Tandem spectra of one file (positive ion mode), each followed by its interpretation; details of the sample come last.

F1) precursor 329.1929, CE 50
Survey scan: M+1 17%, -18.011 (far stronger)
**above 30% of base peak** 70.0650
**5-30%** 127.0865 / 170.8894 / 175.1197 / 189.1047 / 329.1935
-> [M+H]+ of C13H24N6O4; a weak lead is H-Gly-Pro-Arg-OH, NCC(=O)N1CCCC1C(=O)NC(CCCN=C(N)N)C(=O)O or something close to it. Class: Polypeptides. Eluted at 12.7 min.
Structure candidates for C13H24N6O4 [M+H]+, most likely first: 67% H-Gly-Pro-Arg-OH, NCC(=O)N1CCCC1C(=O)NC(CCCN=C(N)N)C(=O)O | 33% none of these
Assigned peaks: 70.0650 C4H8N+ | 127.0865 C6H11N2O+ | 329.1935 C13H25N6O4+ precursor

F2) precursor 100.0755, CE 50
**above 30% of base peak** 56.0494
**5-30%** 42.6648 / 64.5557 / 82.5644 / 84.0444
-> The ion is C5H10NO+. Eluted at 12.6 min.
Assigned peaks: 56.0494 C3H6N+ loss of C2H4O | 84.0444 C4H6NO+ loss of CH4

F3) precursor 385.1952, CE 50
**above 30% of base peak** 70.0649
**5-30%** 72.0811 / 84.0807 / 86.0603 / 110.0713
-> Low-mass fragments fit 110.0713 C5H8N3+, 86.0603 C4H8NO+, 84.0807 C5H10N+, 72.0811 C4H10N+, 70.0649 C4H8N+. No confident formula. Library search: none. Eluted at 12.7 min.

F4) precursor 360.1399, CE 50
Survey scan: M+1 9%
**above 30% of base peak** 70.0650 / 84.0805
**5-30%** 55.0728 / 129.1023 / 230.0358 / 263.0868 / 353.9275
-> [M+H]+ of C14H21N3O8; a weak lead is Pro-Glu-Asp, O=C(O)CCC(NC(=O)C1CCCN1)C(=O)NC(CC(=O)O)C(=O)O or something close to it. Class: Peptidomimetics. Eluted at 12.6 min.
Assigned peaks: 70.0650 C4H8N+ | 84.0805 C5H10N+ | 129.1023 C6H13N2O+ | 263.0868 C9H15N2O7+ loss of C5H7NO

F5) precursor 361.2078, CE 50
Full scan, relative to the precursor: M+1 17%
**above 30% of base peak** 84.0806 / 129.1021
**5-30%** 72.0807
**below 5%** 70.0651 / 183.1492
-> [M+H]+ of C15H28N4O6; a weak lead is Lys-Val-Asp, CC(C)C(NC(=O)C(N)CCCCN)C(=O)NC(CC(=O)O)C(=O)O or something close to it. Eluted at 12.7 min.
Structure candidates for C15H28N4O6 [M+H]+, most likely first: 18% Lys-Val-Asp, CC(C)C(NC(=O)C(N)CCCCN)C(=O)NC(CC(=O)O)C(=O)O | 82% none of these
Assigned peaks: 70.0651 C4H8N+ | 72.0807 C4H10N+ | 84.0806 C5H10N+ | 129.1021 C6H13N2O+ | 183.1492 C10H19N2O+ loss of C5H10N2O5

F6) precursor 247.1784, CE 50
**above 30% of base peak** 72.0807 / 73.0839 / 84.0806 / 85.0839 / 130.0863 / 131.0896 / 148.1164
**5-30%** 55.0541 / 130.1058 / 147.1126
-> Low-mass fragments fit 130.0863 C6H12NO2+, 84.0806 C5H10N+, 72.0807 C4H10N+, 55.0541 C4H7+. No confident formula. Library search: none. The spectrum may be mixed. Eluted at 12.6 min.

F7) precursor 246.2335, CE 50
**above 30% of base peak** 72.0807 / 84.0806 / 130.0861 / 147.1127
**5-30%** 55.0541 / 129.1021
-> No confident formula. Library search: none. The spectrum may be mixed. Eluted at 12.6 min.

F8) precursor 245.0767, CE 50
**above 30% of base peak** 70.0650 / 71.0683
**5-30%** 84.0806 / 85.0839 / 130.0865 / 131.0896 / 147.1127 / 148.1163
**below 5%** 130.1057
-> Ion formula probably C9H13N2O6+. The spectrum may be mixed. Eluted at 12.8 min.
Structure candidates for C9H12N2O6 [M+H]+, most likely first: 10% PyroGlu-Asp, O=C(O)CC(NC(=O)C1CCC(=O)N1)C(=O)O | 90% none of these
Assigned peaks: 70.0650 C4H8N+ loss of C5H5NO6 | 84.0806 C5H10N+ loss of C4H3NO6 | 130.0865 C6H12NO2+ loss of C3HNO4

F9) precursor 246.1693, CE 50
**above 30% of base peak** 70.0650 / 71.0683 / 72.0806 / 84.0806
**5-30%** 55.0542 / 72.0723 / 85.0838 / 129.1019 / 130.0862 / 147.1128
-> Ion formula probably C12H24NO4+. The spectrum may be mixed. Eluted at 12.8 min.
Assigned peaks: 55.0542 C4H7+ loss of C8H17NO4 | 70.0650 C4H8N+ loss of C8H16O4 | 72.0806 C4H10N+ loss of C8H14O4 | 84.0806 C5H10N+ loss of C7H14O4 | 130.0862 C6H12NO2+ loss of C6H12O2

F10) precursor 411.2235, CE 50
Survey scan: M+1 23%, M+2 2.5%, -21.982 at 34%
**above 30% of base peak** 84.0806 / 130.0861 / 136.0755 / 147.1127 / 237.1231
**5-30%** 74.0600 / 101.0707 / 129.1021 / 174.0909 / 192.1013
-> Likely Thr-Tyr-Lys, CC(O)C(N)C(=O)NC(Cc1ccc(O)cc1)C(=O)NC(CCCCN)C(=O)O or a close isomer (C19H30N4O6, [M+H]+). Class: Polypeptides. Eluted at 12.7 min.
Structure candidates for C19H30N4O6 [M+H]+, most likely first: 74% Thr-Tyr-Lys, CC(O)C(N)C(=O)NC(Cc1ccc(O)cc1)C(=O)NC(CCCCN)C(=O)O | 26% none of these
Assigned peaks: 74.0600 C3H8NO+ | 84.0806 C5H10N+ | 101.0707 C4H9N2O+ | 129.1021 C6H13N2O+ | 130.0861 C6H12NO2+ | 136.0755 C8H10NO+ | 147.1127 C6H15N2O2+ | 174.0909 C11H12NO+ | 192.1013 C11H14NO2+ | 237.1231 C12H17N2O3+ loss of C7H14N2O3

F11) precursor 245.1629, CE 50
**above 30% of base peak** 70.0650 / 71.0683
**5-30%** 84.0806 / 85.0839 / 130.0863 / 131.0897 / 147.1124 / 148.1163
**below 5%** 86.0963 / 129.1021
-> Low-mass fragments fit 130.0863 C6H12NO2+, 84.0806 C5H10N+, 70.0650 C4H8N+. No confident formula. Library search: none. The spectrum may be mixed. Eluted at 12.7 min.

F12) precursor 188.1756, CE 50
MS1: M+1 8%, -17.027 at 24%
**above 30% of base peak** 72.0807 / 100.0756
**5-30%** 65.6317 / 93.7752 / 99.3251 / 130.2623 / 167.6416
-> Likely formula C9H21N3O ([M+H]+, ion C9H22N3O+). Eluted at 12.6 min.
Structure candidates for C9H21N3O [M+H]+, most likely first: 30% N1-Acetylspermidine, CC(=O)NCCCNCCCCN | 4% N8-Acetylspermidine, CC(=O)NCCCCNCCCN | 66% none of these
Assigned peaks: 72.0807 C4H10N+ loss of C5H12N2O | 100.0756 C5H10NO+ loss of C4H12N2

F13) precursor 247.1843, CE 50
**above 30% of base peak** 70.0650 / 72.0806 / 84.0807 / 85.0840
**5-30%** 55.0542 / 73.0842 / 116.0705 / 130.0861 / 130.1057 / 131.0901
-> Likely formula C11H23N3O3 ([M+H]+, ion C11H24N3O3+). Class: Carboxylic acids and derivatives. The selected precursor is its M+1 isotope peak. The spectrum may be mixed. Eluted at 12.7 min.

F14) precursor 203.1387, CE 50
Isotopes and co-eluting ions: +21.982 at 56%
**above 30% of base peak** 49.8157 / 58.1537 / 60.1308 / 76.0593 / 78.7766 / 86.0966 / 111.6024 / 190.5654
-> The ion is C9H19N2O3+. A better scan would help confirm this. Some main peaks are unassigned, so the spectrum may be mixed. Eluted at 12.8 min.

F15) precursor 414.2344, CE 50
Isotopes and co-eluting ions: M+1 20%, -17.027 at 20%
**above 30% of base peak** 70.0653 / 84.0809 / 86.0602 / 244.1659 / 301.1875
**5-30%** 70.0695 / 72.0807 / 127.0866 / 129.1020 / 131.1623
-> [M+H]+ of C18H31N5O6; a weak lead is NCCCCC(NC(=O)C1CCCN1C(=O)CNC(=O)C1CC(O)CN1)C(=O)O or something close to it. Class: Polypeptides. Eluted at 12.7 min.
Structure candidates for C18H31N5O6 [M+H]+, most likely first: 66% NCCCCC(NC(=O)C1CCCN1C(=O)CNC(=O)C1CC(O)CN1)C(=O)O | 34% none of these
Assigned peaks: 70.0653 C4H8N+ | 72.0807 C4H10N+ | 84.0809 C5H10N+ | 86.0602 C4H8NO+ | 127.0866 C6H11N2O+ | 129.1020 C6H13N2O+ | 244.1659 C11H22N3O3+ loss of C7H10N2O3 | 301.1875 C13H25N4O4+ loss of C5H7NO2

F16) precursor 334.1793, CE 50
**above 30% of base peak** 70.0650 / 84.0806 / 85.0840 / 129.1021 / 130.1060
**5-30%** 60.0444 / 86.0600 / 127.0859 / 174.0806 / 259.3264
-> Low-mass fragments fit 129.1021 C6H13N2O+, 86.0600 C4H8NO+, 84.0806 C5H10N+, 70.0650 C4H8N+, 60.0444 C2H6NO+. Tentative formulas, best first: C14H28N3O4S+ 0.24. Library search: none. Eluted at 12.8 min.

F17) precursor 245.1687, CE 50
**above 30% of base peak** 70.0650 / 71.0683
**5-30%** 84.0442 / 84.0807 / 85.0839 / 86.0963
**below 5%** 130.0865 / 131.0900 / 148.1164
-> Likely formula C11H21N3O3 ([M+H]+, ion C11H22N3O3+). Class: Carboxylic acids and derivatives. The selected precursor is its M+1 isotope peak. The spectrum may be mixed. Eluted at 12.7 min.

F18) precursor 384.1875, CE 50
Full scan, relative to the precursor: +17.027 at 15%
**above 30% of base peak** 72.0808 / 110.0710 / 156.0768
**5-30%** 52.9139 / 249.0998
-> Likely formula C16H25N5O6 ([M+H]+, ion C16H26N5O6+). Eluted at 12.8 min.
Structure candidates for C16H25N5O6 [M+H]+, most likely first: 13% CC(C)C(N)C(=O)NC(CCC(=O)O)C(=O)NC(Cc1cnc[nH]1)C(=O)O | 87% none of these
Assigned peaks: 72.0808 C4H10N+ | 110.0710 C5H8N3+ | 156.0768 C6H10N3O2+

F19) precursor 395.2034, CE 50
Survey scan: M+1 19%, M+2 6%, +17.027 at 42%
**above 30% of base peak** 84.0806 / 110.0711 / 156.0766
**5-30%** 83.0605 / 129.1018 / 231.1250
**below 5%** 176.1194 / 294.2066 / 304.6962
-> Likely formula C17H28N6O6 ([M+H-H2O]+, ion C17H27N6O5+). Eluted at 12.6 min.
Structure candidates for C17H26N6O5 [M+H]+, most likely first: 9% NCCCCC(NC(=O)C1CCC(=O)N1)C(=O)NC(Cc1cnc[nH]1)C(=O)O (in silico) | 3% PyroGlu-His-Lys, NCCCCC(NC(=O)C(Cc1cnc[nH]1)NC(=O)C1CCC(=O)N1)C(=O)O | 88% none of these
Assigned peaks: 83.0605 C4H7N2+ | 84.0806 C5H10N+ | 110.0711 C5H8N3+ | 129.1018 C6H13N2O+ | 156.0766 C6H10N3O2+

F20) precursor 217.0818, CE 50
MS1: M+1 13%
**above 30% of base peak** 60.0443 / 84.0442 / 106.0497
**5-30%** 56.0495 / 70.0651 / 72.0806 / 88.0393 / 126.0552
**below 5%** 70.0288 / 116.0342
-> [M+H]+ of C8H12N2O5; a weak lead is O=C1CCC(C(=O)NC(CO)C(=O)O)N1 or something close to it. Class: Carboxylic acids and derivatives. Eluted at 12.5 min.
Structure candidates, most likely first: 46% O=C1CCC(C(=O)NC(CO)C(=O)O)N1 as [M+H]+ | 9% H-glu-ser-oh, NC(CCC(=O)O)C(=O)NC(CO)C(=O)O as [M+H-H2O]+ | 45% none of these
Assigned peaks: 56.0495 C3H6N+ loss of C5H7NO5 | 60.0443 C2H6NO+ loss of C6H7NO4 | 70.0288 C3H4NO+ loss of C5H9NO4 | 70.0651 C4H8N+ loss of C4H5NO5 | 72.0806 C4H10N+ loss of C4H3NO5 | 84.0442 C4H6NO+ loss of C4H7NO4 | 88.0393 C3H6NO2+ loss of C5H7NO3 | 106.0497 C3H8NO3+ loss of C5H5NO2 | 116.0342 C4H6NO3+ loss of C4H7NO2 | 126.0552 C6H8NO2+ loss of C2H5NO3

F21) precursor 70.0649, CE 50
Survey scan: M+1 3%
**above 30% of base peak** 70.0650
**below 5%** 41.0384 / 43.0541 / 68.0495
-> The ion is C4H8N+. Eluted at 12.8 min.
Assigned peaks: 41.0384 C3H5+ loss of CH3N | 43.0541 C3H7+ loss of HCN | 70.0650 C4H8N+ precursor

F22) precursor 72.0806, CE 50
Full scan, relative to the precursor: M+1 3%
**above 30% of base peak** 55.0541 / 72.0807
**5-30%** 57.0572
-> The ion is C4H10N+. May be an in-source fragment. Eluted at 12.8 min.
Assigned peaks: 55.0541 C4H7+ loss of NH3 | 72.0807 C4H10N+ precursor

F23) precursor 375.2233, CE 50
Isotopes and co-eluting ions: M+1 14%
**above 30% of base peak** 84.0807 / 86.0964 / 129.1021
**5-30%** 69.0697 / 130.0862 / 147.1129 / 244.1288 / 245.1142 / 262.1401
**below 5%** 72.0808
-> Likely formula C16H30N4O6 ([M+H]+, ion C16H31N4O6+). Eluted at 12.8 min.
Structure candidates for C16H30N4O6 [M+H]+, most likely first: 24% isoleucylaspartyllysine, CCC(C)C(N)C(=O)NC(CC(=O)O)C(=O)NC(CCCCN)C(=O)O | 7% leucylaspartyllysine, CC(C)CC(N)C(=O)NC(CC(=O)O)C(=O)NC(CCCCN)C(=O)O | 69% none of these
Assigned peaks: 69.0697 C5H9+ | 72.0808 C4H10N+ | 84.0807 C5H10N+ | 86.0964 C5H12N+ | 129.1021 C6H13N2O+ | 130.0862 C6H12NO2+ | 147.1129 C6H15N2O2+ | 244.1288 C10H18N3O4+ loss of C6H13NO2 | 262.1401 C10H20N3O5+ loss of C6H11NO

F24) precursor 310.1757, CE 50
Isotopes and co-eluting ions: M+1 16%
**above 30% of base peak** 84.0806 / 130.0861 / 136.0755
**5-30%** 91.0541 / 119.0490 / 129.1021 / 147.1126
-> Likely tyrosyllysine, NCCCCC(NC(=O)C(N)Cc1ccc(O)cc1)C(=O)O or a close isomer (C15H23N3O4, [M+H]+). Class: Carboxylic acids and derivatives. Eluted at 12.7 min.
Structure candidates for C15H23N3O4 [M+H]+, most likely first: 73% tyrosyllysine, NCCCCC(NC(=O)C(N)Cc1ccc(O)cc1)C(=O)O | 27% none of these
Assigned peaks: 84.0806 C5H10N+ | 91.0541 C7H7+ | 119.0490 C8H7O+ loss of C7H17N3O3 | 129.1021 C6H13N2O+ loss of C9H11NO3 | 130.0861 C6H12NO2+ loss of C9H12N2O2 | 136.0755 C8H10NO+ loss of C7H14N2O3 | 147.1126 C6H15N2O2+ loss of C9H9NO2

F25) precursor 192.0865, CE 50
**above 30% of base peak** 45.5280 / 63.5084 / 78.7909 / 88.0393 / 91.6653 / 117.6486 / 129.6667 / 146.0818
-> Likely formula C7H13NO5 ([M+H]+, ion C7H14NO5+). Some main peaks are unassigned, so the spectrum may be mixed. Eluted at 12.7 min.

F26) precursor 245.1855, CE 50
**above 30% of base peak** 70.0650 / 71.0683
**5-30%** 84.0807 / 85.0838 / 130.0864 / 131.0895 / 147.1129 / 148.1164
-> Likely formula C12H24N2O3 ([M+H]+, ion C12H25N2O3+). Class: Carboxylic acids and derivatives. The spectrum may be mixed. Eluted at 12.7 min.
Structure candidates for C12H24N2O3 [M+H]+, most likely first: 11% 6-amino-2-(hexanoylamino)hexanoic acid, CCCCCC(=O)NC(CCCCN)C(=O)O | 5% Ornithine-C7:0, CCCCCCC(=O)NC(CCCN)C(=O)O | 84% none of these
Assigned peaks: 70.0650 C4H8N+ loss of C8H17NO3 | 84.0807 C5H10N+ loss of C7H15NO3 | 130.0864 C6H12NO2+ loss of C6H13NO | 147.1129 C6H15N2O2+ loss of C6H10O

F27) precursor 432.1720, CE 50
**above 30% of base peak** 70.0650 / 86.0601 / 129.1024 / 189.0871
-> Likely formula C16H25N5O9 ([M+H]+, ion C16H26N5O9+). A better scan would help confirm this. Eluted at 12.6 min.
Assigned peaks: 70.0650 C4H8N+ | 86.0601 C4H8NO+ | 129.1024 C6H13N2O+ | 189.0871 C7H13N2O4+

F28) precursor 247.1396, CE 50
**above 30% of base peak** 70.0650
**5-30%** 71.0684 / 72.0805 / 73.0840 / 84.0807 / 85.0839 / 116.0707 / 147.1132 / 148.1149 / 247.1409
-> Ion formula probably C9H19N4O4+. The spectrum may be mixed. Eluted at 12.7 min.
Assigned peaks: 70.0650 C4H8N+ loss of C5H11N3O4 | 72.0805 C4H10N+ loss of C5H9N3O4 | 84.0807 C5H10N+ loss of C4H9N3O4 | 116.0707 C5H10NO2+ loss of C4H9N3O2 | 147.1132 C6H15N2O2+ loss of C3H4N2O2 | 247.1409 C9H19N4O4+ precursor

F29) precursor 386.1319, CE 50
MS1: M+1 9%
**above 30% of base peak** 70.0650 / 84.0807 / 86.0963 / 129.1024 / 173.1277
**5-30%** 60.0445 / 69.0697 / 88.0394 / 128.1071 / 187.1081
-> Likely formula C12H24N3O9P ([M+H]+, ion C12H25N3O9P+). Eluted at 12.7 min.
Structure candidates for C12H24N3O9P [M+H]+, most likely first: 7% CC(C)CC(NC(=O)C(N)CO)C(=O)NC(COP(=O)(O)O)C(=O)O (in silico) | 4% CCC(C)C(NC(=O)C(N)CO)C(=O)NC(COP(=O)(O)O)C(=O)O (in silico) | 89% none of these
Assigned peaks: 60.0445 C2H6NO+ | 69.0697 C5H9+ | 70.0650 C4H8N+ | 84.0807 C5H10N+ | 86.0963 C5H12N+ | 88.0394 C3H6NO2+ | 128.1071 C7H14NO+ | 129.1024 C6H13N2O+ | 173.1277 C8H17N2O2+ | 187.1081 C8H15N2O3+ loss of C4H10NO6P

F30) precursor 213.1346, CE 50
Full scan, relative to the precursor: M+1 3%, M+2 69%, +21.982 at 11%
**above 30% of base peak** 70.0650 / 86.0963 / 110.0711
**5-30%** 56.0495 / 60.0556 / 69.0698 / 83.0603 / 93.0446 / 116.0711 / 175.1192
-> Likely multiply charged ion. This ion alone may not settle the call. Eluted at 12.6 min.

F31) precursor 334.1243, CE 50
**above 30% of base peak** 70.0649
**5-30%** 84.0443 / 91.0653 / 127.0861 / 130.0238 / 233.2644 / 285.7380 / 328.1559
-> Low-mass fragments fit 127.0861 C6H11N2O+, 84.0443 C4H6NO+, 70.0649 C4H8N+. Tentative formulas, best first: C12H20N3O8+ 0.16. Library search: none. Eluted at 12.6 min.

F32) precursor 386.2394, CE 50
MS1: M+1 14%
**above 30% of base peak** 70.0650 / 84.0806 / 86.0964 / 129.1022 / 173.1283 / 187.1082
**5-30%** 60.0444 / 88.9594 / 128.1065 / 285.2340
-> Likely formula C17H31N5O5 ([M+H]+, ion C17H32N5O5+). Class: Polypeptides. Eluted at 12.7 min.
Structure candidates for C17H31N5O5 [M+H]+, most likely first: 7% CC(N)C(=O)NC(CCCCN)C(=O)N1CCCC1C(=O)NC(C)C(=O)O (in silico) | 3% CC(NC(=O)C1CCCN1C(=O)C(C)NC(=O)C(N)CCCCN)C(=O)O (in silico) | 90% none of these
Assigned peaks: 60.0444 C2H6NO+ | 70.0650 C4H8N+ | 84.0806 C5H10N+ | 86.0964 C5H12N+ | 128.1065 C7H14NO+ | 129.1022 C6H13N2O+ | 173.1283 C8H17N2O2+ | 187.1082 C8H15N2O3+ loss of C9H17N3O2

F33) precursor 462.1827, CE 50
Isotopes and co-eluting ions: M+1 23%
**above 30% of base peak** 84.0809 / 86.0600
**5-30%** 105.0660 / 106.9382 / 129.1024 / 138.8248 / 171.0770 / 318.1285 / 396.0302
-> Ion formula probably C17H28N5O10+. Eluted at 12.7 min.
Assigned peaks: 84.0809 C5H10N+ | 86.0600 C4H8NO+ | 105.0660 C3H9N2O2+ | 129.1024 C6H13N2O+ | 171.0770 C7H11N2O3+ | 318.1285 C12H20N3O7+ loss of C5H8N2O3

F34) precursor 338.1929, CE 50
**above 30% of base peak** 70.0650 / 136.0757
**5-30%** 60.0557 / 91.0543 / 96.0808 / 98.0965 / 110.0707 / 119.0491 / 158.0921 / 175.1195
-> Low-mass fragments fit 158.0921 C6H12N3O2+, 136.0757 C8H10NO+, 110.0707 C5H8N3+, 98.0965 C6H12N+, 96.0808 C6H10N+, 91.0543 C7H7+, 70.0650 C4H8N+. Tentative formulas, best first: C14H24N7O3+ 0.21. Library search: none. The spectrum may be mixed. Eluted at 12.6 min.

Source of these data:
Organism or sample type: Escherichia coli
Instrument: Thermo Orbitrap Exploris 240
Material: culture supernatant
Time: 2 h
Treatment: untreated growth control
Strain: clinical isolate
Sample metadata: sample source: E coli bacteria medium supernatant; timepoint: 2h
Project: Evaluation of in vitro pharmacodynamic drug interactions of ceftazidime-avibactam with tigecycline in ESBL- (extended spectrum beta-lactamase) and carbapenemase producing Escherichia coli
